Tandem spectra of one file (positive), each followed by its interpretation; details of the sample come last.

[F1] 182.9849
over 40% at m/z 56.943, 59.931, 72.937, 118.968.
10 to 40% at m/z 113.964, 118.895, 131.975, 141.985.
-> Likely inorganic or metal-containing ion. Estimated probability 0.80. Eluted at 6.2 min. Collision energy 53.

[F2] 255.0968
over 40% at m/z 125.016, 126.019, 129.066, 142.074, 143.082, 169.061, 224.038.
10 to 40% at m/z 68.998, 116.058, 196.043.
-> No formula scored well. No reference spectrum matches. Eluted at 6.3 min. Collision energy 53.

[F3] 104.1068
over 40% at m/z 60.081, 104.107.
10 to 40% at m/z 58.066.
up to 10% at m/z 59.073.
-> Neutral losses: C2H6O to 58.066. Tentatively Choline, C[N+](C)(C)CCO or a related isomer (C5H14NO, [M]+). Likely class: Organonitrogen compounds. Estimated probability 0.62. Eluted at 6.3 min. Collision energy 53.
Ranked candidates for C5H14NO [M]+: 0.23 Choline, C[N+](C)(C)CCO | 0.77 other

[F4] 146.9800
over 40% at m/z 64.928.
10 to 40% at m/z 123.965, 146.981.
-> Likely inorganic or metal-containing ion. A better scan would help confirm this. Estimated probability 0.78. Eluted at 6.3 min. Collision energy 53.

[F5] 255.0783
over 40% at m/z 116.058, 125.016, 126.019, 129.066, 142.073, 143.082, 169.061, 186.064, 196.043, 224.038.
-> Neutral losses: CH5N to 224.038. No formula scored well. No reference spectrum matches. The spectrum may be mixed. Eluted at 6.3 min. Collision energy 53.

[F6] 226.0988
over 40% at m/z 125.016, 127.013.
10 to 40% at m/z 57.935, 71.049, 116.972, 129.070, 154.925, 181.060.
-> Composition C12H17ClNO+; not identified further. A better scan would help confirm this. Much of the strong signal is not assigned to this ion. Eluted at 6.3 min. Collision energy 53.

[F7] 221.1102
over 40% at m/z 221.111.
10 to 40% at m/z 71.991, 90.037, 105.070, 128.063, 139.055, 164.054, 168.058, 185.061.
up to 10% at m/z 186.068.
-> [M+H]+ of C12H16N2S, probably Xylazine, Cc1cccc(C)c1NC1=NCCCS1. Likely class: Benzene and substituted derivatives. Estimated probability 0.77. Eluted at 6.3 min. Collision energy 53.
Ranked candidates for C12H16N2S [M+H]+: 0.77 Xylazine, Cc1cccc(C)c1NC1=NCCCS1 | 0.23 other

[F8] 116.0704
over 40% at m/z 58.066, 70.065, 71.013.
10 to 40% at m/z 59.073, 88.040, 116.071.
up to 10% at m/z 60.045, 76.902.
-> Neutral losses: C2H7N to 71.013, CH2O2 to 70.065. [M+H]+ of C5H9NO2, probably Proline, O=C(O)C1CCCN1. Likely class: Carboxylic acids and derivatives. Estimated probability 0.84. The spectrum may be mixed. Eluted at 6.3 min. Collision energy 53.
Ranked candidates for C5H9NO2 [M+H]+: 0.84 Proline, O=C(O)C1CCCN1 | 0.16 other

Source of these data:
Organism or sample type: Rattus norvegicus
MS platform: Thermo Q Exactive Orbitrap
Run details: treatment: fluoxetine; health: chronic social isolation (depression model); material: serum; time: 3 weeks treatment; dose: 15 mg/kg/day; chromatography: HILIC; SeQuant ZIC-HILIC (150 x 2.1mm,5um)
Dataset: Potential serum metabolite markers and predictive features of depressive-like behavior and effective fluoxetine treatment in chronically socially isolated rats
